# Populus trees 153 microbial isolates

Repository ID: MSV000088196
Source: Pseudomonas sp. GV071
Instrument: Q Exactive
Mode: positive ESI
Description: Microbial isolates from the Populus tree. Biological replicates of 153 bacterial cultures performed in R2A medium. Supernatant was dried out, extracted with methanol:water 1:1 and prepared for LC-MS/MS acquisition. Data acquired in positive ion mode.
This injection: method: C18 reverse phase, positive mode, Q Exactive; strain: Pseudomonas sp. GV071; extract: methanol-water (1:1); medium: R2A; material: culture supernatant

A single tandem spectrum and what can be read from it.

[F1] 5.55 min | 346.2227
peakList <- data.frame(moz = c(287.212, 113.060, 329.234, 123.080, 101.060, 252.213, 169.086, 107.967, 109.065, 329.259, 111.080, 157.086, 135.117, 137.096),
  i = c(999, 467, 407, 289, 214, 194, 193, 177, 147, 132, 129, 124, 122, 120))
Small ions: 157.086 C8H13O3+, 137.096 C9H13O+, 135.117 C10H15+, 123.080 C8H11O+, 113.060 C6H9O2+, 111.080 C7H11O+, 109.065 C7H9O+, 101.060 C5H9O2+. No confident formula. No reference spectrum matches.
